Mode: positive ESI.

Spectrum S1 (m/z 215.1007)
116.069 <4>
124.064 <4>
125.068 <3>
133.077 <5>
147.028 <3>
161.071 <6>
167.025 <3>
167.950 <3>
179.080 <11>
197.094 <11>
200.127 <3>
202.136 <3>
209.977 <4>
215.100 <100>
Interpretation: Ion formula probably C9H15N2O4+. A better scan would help confirm this. Retention time: 43 s.

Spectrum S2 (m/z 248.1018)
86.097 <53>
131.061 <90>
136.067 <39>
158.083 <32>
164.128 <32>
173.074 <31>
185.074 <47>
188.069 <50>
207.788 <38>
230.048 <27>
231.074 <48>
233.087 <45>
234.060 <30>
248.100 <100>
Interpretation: Neutral losses: NH3 to 231.074. Formula candidates: C12H14N3O3+ 0.75. If right, neutral C12H13N3O3, [M+H]+. If C12H14N3O3+: main product ions: 231.074 C12H11N2O3+, 188.069 C11H10NO2+, 131.061 C8H7N2+. Retention time: 113 s.

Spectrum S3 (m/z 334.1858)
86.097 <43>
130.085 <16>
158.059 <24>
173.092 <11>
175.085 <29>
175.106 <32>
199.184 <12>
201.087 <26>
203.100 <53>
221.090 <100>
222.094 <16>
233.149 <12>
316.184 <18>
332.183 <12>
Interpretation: Fragments with one fitting formula: 86.097 C5H12N+. Possible markers: 86.097 (leucine or isoleucine immonium). Retention time: 113 s.

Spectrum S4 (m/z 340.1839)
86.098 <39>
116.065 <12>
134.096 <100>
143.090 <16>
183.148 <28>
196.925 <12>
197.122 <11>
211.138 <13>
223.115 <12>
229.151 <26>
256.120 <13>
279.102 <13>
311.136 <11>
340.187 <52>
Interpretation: Ion formula probably C16H26N3O5+. The call may need more than this one scan. Retention time: 162 s.
Peak assignments: 86.098 C5H12N+; 134.096 C9H12N+; 183.148 C10H19N2O+; 340.187 precursor

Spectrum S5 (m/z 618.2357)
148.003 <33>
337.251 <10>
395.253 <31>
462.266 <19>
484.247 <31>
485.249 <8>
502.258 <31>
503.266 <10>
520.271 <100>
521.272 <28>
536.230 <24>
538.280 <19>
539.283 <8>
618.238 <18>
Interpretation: Tentatively 3-Sulfocholyltaurine, CC(CCC(=O)NCCS(=O)(=O)O)C1CCC2C3C(O)CC4CC(OS(=O)(=O)O)CCC4(C)C3CC(O)C12C or a related isomer (C26H45NO10S2, [M+Na]+). Likely class: Steroids and steroid derivatives. Retention time: 219 s.
Peak assignments: 520.271 C26H43NNaO6S+; 538.280 C26H45NNaO7S+; 618.238 precursor
Candidates for C26H45NO10S2 [M+Na]+, with the chance of each: 3-Sulfocholyltaurine, CC(CCC(=O)NCCS(=O)(=O)O)C1CCC2C3C(O)CC4CC(OS(=O)(=O)O)CCC4(C)C3CC(O)C12C 0.18; CC(CCC(=O)NCCS(=O)(=O)O)C1CCC2C3C(OS(=O)(=O)O)CC4CC(O)CCC4(C)C3CC(O)C12C 0.06; CC(CCC(=O)NCCS(=O)(=O)O)C1CCC2C3C(O)CC4CC(O)CCC4(C)C3CC(OS(=O)(=O)O)C12C (in silico) 0.03; not listed 0.73

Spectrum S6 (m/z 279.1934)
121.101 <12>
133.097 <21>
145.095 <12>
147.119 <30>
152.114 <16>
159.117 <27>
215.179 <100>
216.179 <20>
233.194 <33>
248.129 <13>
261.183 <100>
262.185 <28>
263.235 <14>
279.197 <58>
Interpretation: Ion formula probably C17H27O3+. Retention time: 241 s.

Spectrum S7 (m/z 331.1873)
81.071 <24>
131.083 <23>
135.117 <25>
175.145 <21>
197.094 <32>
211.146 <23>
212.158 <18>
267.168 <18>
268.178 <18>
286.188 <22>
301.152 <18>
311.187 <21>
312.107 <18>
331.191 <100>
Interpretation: Ion formula probably C20H27O4+. A better scan would help confirm this. Some main peaks are unassigned, so the spectrum may be mixed. Retention time: 273 s.

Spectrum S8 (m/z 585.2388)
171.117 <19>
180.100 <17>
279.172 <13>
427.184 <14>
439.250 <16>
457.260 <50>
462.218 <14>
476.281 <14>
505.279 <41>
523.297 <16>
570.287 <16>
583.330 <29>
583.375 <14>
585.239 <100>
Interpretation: Fragments with one fitting formula: 171.117 C13H15+. Retention time: 296 s.

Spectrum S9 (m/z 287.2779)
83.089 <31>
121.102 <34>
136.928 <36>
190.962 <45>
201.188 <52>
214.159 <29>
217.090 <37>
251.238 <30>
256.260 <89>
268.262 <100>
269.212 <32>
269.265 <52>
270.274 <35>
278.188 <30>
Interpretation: No confident match or formula. Retention time: 420 s.

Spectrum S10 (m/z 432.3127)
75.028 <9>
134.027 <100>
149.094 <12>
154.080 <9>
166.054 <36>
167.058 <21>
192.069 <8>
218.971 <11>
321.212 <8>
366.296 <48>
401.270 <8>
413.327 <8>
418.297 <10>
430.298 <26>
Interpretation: Unassigned. Retention time: 506 s.

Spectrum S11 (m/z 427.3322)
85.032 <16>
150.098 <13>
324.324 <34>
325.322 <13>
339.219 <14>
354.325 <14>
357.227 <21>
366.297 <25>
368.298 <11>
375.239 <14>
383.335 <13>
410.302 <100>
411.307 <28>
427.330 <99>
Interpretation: Neutral losses: NH3 to 410.302. Formula candidates: C27H43N2O2+ 0.68; C22H43N4O4+ 0.12. If C27H43N2O2+: assigned ions: 410.302 C27H40NO2+, 368.298 C25H38NO+. Retention time: 507 s.

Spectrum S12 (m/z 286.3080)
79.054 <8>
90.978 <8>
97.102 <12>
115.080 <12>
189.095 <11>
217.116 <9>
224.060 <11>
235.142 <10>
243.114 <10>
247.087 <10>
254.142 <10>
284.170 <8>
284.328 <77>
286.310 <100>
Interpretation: Fragments with one fitting formula: 79.054 C6H7+. Retention time: 520 s.

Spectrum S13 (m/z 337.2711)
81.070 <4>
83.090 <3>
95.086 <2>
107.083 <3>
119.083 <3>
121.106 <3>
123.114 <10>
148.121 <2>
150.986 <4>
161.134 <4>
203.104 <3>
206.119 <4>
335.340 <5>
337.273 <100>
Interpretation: The ion is C21H37O3+. A better scan would help confirm this. Retention time: 537 s.

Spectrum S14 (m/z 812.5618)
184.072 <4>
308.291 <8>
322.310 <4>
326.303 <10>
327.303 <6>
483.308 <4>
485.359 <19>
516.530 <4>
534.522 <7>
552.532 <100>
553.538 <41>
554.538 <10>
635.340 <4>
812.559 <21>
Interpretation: C41H83NO12P+; most likely C41H82NO12P as [M+H]+. No structure assigned. Retention time: 601 s.
Peak assignments: 322.310 C21H40NO+; 326.303 C20H40NO2+; 327.303 C24H39+; 485.359 C24H54O7P+; 534.522 C35H68NO2+; 553.538 C39H69O+; 812.559 precursor

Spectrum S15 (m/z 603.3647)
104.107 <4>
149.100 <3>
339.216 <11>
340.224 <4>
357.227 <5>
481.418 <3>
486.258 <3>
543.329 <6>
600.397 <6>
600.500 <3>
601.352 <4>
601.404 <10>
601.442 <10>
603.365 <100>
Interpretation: Fragments with one fitting formula: 104.107 C5H14NO+. Possible markers: 104.107 (choline). Retention time: 626 s.

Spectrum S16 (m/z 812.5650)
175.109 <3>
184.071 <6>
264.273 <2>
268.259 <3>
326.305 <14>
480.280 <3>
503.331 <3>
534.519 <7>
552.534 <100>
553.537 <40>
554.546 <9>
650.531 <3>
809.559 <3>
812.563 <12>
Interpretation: C41H83NO12P+; most likely C41H82NO12P as [M+H]+. No structure assigned. Retention time: 644 s.
Peak assignments: 184.071 C5H15NO4P+; 326.305 C20H40NO2+; 552.534 C35H70NO3+; 812.563 precursor

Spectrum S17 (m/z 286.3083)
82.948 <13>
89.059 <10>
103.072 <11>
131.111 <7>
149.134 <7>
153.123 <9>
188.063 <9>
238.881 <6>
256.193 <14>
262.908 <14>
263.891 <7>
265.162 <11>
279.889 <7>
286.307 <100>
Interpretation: Ion formula probably C18H40NO+. A better scan would help confirm this. Retention time: 672 s.

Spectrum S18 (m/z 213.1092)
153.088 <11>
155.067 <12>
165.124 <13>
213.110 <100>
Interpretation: Ion formula probably C9H18NaO4+. Retention time: 771 s.
Peak assignments: 153.088 C7H14NaO2+; 155.067 C6H12NaO3+; 213.110 precursor

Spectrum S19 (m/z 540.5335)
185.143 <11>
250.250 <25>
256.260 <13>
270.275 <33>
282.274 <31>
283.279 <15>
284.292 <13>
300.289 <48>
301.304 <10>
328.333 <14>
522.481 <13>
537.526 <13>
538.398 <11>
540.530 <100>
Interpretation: Ion formula probably C34H70NO3+. Retention time: 774 s.

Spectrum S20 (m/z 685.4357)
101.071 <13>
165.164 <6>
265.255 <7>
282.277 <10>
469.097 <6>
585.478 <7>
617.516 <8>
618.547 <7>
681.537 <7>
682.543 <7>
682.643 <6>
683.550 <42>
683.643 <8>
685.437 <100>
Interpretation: Fragments with one fitting formula: 165.164 C12H21+, 101.071 C4H9N2O+. Retention time: 831 s.

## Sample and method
Organism or sample type: Mus musculus
Acquired on: maXis
Preparation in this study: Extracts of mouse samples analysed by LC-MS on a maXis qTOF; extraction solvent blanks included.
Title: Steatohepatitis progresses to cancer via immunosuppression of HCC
